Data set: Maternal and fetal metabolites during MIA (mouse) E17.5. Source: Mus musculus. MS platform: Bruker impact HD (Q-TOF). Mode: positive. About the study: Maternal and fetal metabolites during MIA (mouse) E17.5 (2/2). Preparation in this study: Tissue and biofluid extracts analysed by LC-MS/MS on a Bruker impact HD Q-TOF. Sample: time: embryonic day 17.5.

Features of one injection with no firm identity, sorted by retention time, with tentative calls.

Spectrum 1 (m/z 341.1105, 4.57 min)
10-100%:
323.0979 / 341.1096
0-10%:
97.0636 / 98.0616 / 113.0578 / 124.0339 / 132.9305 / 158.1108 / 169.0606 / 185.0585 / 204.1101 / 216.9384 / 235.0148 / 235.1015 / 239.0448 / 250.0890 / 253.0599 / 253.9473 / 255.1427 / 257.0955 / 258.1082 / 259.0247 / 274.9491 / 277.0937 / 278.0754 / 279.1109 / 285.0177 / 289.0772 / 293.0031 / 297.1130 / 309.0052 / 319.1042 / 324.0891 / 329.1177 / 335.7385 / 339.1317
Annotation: Ion C16H18N2NaO5+, likely [M+Na]+ of C16H18N2O5; structure open. Another ion of the same compound would help confirm this.
Annotated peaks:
- 97.0636 = C6H9O+
- 185.0585 = C12H9O2+
- 239.0448 = C13H7N2O3+
- 253.0599 = C14H9N2O3+ loss of C2H9NaO2
- 258.1082 = C13H17NNaO3+ loss of C3HNO2
- 277.0937 = C15H14N2NaO2+ loss of CH2O2 + H2O
- 278.0754 = C15H13NNaO3+ loss of CH5NO2
- 289.0772 = C12H14N2NaO5+ loss of C4H4
- 323.0979 = C16H16N2NaO4+ loss of H2O
- 341.1096 = C16H18N2NaO5+ precursor

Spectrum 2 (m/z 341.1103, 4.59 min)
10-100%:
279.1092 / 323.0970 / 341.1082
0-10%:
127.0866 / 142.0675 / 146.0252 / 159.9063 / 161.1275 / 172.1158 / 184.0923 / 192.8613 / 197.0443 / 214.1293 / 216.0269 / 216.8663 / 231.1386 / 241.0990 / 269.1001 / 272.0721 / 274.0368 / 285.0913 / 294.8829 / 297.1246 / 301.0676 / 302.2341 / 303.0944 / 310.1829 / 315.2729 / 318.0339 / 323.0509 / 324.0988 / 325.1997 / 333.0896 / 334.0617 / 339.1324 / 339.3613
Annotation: Composition C16H18N2NaO5+; not identified further. Another ion of the same compound would help confirm this.

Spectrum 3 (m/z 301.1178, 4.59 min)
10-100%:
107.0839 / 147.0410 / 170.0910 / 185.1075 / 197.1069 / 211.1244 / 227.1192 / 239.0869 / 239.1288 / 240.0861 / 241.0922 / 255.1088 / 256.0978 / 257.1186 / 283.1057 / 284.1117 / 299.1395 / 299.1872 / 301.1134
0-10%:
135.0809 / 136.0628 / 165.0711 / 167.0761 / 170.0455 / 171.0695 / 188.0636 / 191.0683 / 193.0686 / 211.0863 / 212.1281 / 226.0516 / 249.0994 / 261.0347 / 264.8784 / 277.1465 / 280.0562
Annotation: Ion formula probably C16H17N2O4+.

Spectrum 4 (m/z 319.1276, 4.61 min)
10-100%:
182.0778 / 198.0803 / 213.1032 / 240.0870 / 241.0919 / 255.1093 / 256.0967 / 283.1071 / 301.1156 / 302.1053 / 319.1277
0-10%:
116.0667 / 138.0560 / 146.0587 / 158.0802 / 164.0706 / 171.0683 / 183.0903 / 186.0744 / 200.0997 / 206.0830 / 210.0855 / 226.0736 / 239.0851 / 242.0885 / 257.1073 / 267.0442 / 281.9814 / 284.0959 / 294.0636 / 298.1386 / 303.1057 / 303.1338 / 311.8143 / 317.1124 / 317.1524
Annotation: Ion C16H19N2O5+, likely [M+H]+ of C16H18N2O5; structure open.
Annotated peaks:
- 146.0587 = C9H8NO+
- 158.0802 = C7H12NO3+
- 164.0706 = C9H10NO2+
- 183.0903 = C12H11N2+
- 186.0744 = C8H12NO4+
- 240.0870 = C14H12N2O2+•
- 241.0919 = C11H15NO5+•
- 255.1093 = C12H17NO5+•
- 256.0967 = C15H14NO3+ loss of CH5NO2
- 283.1071 = C16H15N2O3+ loss of 2 H2O
- 301.1156 = C16H17N2O4+ loss of H2O
- 319.1277 = C16H19N2O5+ precursor

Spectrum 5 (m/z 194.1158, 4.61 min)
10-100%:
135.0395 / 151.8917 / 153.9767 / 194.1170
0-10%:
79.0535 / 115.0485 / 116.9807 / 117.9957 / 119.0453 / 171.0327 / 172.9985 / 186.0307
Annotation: Ion formula probably C11H16NO2+. This scan alone may not settle the call.

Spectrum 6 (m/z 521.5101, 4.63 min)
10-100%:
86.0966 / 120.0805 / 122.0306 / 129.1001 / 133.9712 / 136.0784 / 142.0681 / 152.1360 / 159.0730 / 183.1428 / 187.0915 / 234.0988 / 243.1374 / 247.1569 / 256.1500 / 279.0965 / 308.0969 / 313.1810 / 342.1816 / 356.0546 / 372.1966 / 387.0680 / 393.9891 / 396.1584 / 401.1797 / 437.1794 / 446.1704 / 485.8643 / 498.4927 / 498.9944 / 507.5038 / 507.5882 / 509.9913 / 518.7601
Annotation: Small ions: 120.0805 C8H10N+, 86.0966 C5H12N+. Possible markers: 120.0805 (phenylalanine immonium), 86.0966 (leucine or isoleucine immonium). No confident formula. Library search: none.

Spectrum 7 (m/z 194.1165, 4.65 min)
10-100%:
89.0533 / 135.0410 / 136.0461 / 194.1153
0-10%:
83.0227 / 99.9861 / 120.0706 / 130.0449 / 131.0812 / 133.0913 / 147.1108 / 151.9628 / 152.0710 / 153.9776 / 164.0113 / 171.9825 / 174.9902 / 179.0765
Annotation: Ion formula probably C11H16NO2+. This scan alone may not settle the call.

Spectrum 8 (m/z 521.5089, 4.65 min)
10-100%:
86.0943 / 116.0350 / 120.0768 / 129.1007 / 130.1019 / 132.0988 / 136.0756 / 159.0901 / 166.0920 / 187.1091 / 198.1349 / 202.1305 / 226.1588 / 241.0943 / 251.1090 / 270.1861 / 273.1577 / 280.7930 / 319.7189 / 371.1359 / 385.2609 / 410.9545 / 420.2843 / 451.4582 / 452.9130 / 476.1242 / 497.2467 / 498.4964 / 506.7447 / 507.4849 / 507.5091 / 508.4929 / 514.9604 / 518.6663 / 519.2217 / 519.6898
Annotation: Small ions: 159.0901 C10H11N2+, 136.0756 C8H10NO+. Possible markers: 159.0901 (tryptophan immonium). No confident formula. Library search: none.

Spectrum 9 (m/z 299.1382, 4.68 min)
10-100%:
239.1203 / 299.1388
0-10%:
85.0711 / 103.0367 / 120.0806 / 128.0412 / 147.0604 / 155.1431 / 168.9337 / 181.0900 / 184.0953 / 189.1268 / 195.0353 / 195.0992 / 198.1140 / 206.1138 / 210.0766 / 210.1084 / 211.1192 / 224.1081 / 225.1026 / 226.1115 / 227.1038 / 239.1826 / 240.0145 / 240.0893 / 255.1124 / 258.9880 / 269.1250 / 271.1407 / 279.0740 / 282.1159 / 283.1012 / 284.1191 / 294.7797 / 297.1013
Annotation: Ion formula probably C17H19N2O3+.

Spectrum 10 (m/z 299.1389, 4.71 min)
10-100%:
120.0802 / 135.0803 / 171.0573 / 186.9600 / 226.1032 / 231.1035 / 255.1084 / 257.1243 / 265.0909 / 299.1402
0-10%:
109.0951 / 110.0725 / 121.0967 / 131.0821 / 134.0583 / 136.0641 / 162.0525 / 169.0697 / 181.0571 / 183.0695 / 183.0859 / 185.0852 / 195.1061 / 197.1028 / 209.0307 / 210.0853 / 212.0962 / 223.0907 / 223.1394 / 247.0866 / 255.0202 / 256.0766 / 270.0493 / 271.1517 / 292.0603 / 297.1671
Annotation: Small ions: 135.0803 C9H11O+, 120.0802 C8H10N+. Possible markers: 120.0802 (phenylalanine immonium). No confident formula. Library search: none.

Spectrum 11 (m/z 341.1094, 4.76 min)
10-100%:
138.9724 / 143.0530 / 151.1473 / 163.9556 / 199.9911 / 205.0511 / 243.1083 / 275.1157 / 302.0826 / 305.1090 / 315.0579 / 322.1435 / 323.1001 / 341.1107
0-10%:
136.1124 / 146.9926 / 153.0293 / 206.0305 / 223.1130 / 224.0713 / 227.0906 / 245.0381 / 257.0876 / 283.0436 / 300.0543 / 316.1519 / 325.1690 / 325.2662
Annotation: Composition C16H18N2NaO5+; not identified further. Another ion of the same compound would help confirm this.

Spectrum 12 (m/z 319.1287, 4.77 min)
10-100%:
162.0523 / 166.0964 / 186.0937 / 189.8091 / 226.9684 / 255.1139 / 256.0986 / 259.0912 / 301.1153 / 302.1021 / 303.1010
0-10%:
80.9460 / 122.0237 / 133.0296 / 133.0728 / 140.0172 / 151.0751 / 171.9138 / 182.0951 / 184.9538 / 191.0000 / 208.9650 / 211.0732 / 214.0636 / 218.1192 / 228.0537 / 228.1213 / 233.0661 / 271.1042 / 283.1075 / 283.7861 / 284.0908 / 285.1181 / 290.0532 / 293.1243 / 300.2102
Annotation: Ion formula probably C16H19N2O5+.
Annotated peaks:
- 122.0237 = C6H4NO2+
- 151.0751 = C9H11O2+
- 182.0951 = C13H12N+
- 211.0732 = C14H11O2+
- 283.1075 = C16H15N2O3+ loss of 2 H2O
- 284.0908 = C16H14NO4+ loss of H2O + NH3
- 301.1153 = C16H17N2O4+ loss of H2O
- 302.1021 = C16H16NO5+ loss of NH3

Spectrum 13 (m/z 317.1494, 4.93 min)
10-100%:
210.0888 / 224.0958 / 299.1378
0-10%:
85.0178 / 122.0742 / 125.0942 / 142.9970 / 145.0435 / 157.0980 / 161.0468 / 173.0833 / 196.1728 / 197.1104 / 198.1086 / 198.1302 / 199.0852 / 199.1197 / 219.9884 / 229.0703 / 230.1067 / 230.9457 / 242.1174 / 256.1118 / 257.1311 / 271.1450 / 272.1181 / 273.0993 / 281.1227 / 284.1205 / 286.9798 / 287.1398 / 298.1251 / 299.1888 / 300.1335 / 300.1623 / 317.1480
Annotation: Ion C17H21N2O4+, likely [M+H]+ of C17H20N2O4; structure open.
Annotated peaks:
- 199.0852 = C12H11N2O+
- 210.0888 = C14H12NO+
- 242.1174 = C15H16NO2+ loss of C2H5NO2
- 299.1378 = C17H19N2O3+ loss of H2O
- 317.1480 = C17H21N2O4+ precursor

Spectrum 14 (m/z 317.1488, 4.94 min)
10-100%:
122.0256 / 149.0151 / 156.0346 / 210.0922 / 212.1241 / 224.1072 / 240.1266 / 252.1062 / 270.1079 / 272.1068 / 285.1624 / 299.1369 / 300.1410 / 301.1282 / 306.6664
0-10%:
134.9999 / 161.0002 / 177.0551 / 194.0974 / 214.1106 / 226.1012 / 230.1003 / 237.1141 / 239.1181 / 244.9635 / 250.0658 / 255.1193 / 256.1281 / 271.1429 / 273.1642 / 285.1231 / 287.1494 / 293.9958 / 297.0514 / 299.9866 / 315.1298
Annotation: Ion formula probably C17H21N2O4+.

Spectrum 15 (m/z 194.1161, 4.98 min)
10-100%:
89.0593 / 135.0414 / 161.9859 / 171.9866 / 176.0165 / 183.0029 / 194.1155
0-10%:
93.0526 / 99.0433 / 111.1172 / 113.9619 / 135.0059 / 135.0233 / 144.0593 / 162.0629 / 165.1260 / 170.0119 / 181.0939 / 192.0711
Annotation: Ion formula probably C11H16NO2+. This scan alone may not settle the call.

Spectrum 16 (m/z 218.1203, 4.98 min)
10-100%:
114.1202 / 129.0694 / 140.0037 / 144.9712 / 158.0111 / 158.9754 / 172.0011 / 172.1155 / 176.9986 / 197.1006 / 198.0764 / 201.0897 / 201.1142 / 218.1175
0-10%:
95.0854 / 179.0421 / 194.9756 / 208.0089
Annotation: Small ions: 95.0854 C7H11+. No confident formula. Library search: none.
